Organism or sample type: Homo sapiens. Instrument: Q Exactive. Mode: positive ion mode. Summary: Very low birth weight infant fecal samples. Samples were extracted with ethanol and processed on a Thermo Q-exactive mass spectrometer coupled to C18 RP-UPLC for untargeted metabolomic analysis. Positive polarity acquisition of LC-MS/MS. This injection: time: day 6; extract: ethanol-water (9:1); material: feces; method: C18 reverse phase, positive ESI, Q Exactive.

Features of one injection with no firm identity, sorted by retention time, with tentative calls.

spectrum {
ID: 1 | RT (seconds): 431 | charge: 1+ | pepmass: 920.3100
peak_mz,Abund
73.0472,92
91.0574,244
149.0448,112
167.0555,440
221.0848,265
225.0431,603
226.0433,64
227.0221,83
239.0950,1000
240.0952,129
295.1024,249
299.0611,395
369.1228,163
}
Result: Likely siloxane background ion.

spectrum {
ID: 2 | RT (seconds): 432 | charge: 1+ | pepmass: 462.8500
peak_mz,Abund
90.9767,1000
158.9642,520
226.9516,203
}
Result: Probably not a sample metabolite as such: salt cluster ion, C4H8O10Cl2Na6K+.

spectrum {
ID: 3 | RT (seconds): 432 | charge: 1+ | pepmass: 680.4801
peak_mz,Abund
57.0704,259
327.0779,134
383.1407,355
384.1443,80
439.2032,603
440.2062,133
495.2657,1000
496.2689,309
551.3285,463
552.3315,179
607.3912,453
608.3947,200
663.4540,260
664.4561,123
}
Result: Likely Tris(2,4-di-tert-butylphenyl)phosphate, CC(C)(C)c1ccc(OP(=O)(Oc2ccc(C(C)(C)C)cc2C(C)(C)C)Oc2ccc(C(C)(C)C)cc2C(C)(C)C)c(C(C)(C)C)c1 (C42H63O4P, [M+NH4]+). Likely class: Organic phosphoric acids and derivatives.
Structure candidates for C42H63O4P [M+NH4]+, most likely first: Tris(2,4-di-tert-butylphenyl)phosphate, CC(C)(C)c1ccc(OP(=O)(Oc2ccc(C(C)(C)C)cc2C(C)(C)C)Oc2ccc(C(C)(C)C)cc2C(C)(C)C)c(C(C)(C)C)c1 (86%); other (14%)
Assigned peaks: 57.0704 C4H9+ from *C(C)(C)C; 327.0779 C18H16O4P+; 383.1407 C22H24O4P+; 439.2032 C26H32O4P+; 495.2657 C30H40O4P+; 551.3285 C34H48O4P+; 607.3912 C38H56O4P+ (C4H11N lost); 663.4540 C42H64O4P+ (NH3 lost)

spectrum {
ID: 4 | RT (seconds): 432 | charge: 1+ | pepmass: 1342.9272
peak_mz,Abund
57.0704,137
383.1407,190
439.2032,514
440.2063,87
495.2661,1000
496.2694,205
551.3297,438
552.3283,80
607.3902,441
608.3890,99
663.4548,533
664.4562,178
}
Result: Likely Tris(2,4-di-tert-butylphenyl)phosphate, CC(C)(C)c1ccc(OP(=O)(Oc2ccc(C(C)(C)C)cc2C(C)(C)C)Oc2ccc(C(C)(C)C)cc2C(C)(C)C)c(C(C)(C)C)c1 (C42H63O4P, [2M+NH4]+). Likely class: Organic phosphoric acids and derivatives. This ion alone may not settle the call.
Assigned peaks: 57.0704 C4H9+ from *C(C)(C)C; 383.1407 C22H24O4P+

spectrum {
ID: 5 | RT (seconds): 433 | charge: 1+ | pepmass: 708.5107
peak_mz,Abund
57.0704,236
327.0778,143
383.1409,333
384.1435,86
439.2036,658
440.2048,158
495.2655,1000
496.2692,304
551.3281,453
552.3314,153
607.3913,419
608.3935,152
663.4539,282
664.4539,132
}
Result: Neutral losses: C2H7N to 663.4539. By mass alone: 57.0704 C4H9+. Tentative formulas, best first: C37H76NO7P2+ (81% of fragment height).

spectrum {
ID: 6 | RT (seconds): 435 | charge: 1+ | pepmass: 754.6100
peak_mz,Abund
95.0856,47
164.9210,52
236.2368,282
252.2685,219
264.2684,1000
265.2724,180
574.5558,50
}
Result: Tentative formulas, best first: C44H85NO6P+ (72% of fragment height). Top candidate: [M+H]+ of C44H84NO6P. If C44H85NO6P+: fragment formulas: 574.5558 C38H72NO2+, 264.2684 C18H34N+, 252.2685 C17H34N+, 236.2368 C16H30N+, 95.0856 C7H11+.

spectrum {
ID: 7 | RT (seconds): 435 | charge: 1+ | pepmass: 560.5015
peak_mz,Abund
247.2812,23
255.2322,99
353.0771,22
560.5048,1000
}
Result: Probably Cer 34:1;O2, C34H67NO3, as [M+Na]+. This ion alone may not settle the call.
Assigned peaks: 255.2322 C16H31O2+; 560.5048 C34H67NNaO3+ precursor

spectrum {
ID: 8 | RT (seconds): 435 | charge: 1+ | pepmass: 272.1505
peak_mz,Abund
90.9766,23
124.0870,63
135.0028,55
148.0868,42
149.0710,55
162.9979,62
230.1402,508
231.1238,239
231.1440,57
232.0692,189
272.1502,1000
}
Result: Neutral losses: C2H2O to 230.1402. By mass alone: 148.0868 C8H10N3+, 124.0870 C6H10N3+.

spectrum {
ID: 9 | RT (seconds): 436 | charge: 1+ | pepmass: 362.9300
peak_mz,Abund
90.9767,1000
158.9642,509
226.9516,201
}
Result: Probably not a sample metabolite as such: salt cluster ion, C2H9O10SNa6+.

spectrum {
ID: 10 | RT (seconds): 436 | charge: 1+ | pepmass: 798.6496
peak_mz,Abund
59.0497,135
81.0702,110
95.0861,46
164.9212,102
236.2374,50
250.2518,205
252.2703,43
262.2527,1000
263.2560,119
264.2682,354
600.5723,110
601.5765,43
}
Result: Tentatively the lipid HexCer 40:2;O3 (C46H87NO9, [M+H]+). This scan alone may not settle the call.
Assigned peaks: 59.0497 C3H7O+; 81.0702 C6H9+; 95.0861 C7H11+; 236.2374 C16H30N+; 250.2518 C17H32N+; 262.2527 C18H32N+; 264.2682 C18H34N+; 600.5723 C40H74NO2+

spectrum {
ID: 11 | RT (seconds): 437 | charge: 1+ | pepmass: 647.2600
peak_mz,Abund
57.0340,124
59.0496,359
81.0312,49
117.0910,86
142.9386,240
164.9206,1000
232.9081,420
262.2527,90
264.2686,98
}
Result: By mass alone: 59.0496 C3H7O+, 57.0340 C3H5O+.

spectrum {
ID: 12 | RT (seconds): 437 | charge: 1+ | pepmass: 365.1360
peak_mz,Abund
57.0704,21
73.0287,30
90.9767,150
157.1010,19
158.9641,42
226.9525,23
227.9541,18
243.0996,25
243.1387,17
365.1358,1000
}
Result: Composition C20H22NaO5+; not identified further. This ion alone may not settle the call.

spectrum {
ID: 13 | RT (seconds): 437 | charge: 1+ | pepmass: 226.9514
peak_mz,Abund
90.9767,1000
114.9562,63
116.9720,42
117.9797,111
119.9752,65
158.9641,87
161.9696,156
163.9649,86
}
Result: Likely inorganic or metal-containing ion.

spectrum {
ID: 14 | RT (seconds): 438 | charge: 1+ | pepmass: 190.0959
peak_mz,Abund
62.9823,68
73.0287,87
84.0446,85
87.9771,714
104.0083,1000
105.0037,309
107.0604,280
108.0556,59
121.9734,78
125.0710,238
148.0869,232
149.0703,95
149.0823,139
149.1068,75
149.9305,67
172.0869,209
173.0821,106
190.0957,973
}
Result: By mass alone: 172.0869 C10H10N3+, 148.0869 C8H10N3+, 108.0556 C5H6N3+, 107.0604 C6H7N2+, 84.0446 C4H6NO+.

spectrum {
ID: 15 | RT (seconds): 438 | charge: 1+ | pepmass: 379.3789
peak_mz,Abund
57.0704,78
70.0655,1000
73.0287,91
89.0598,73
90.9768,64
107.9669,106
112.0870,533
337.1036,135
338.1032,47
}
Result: By mass alone: 112.0870 C5H10N3+, 89.0598 C4H9O2+, 73.0287 C3H5O2+, 70.0655 C4H8N+, 57.0704 C4H9+.
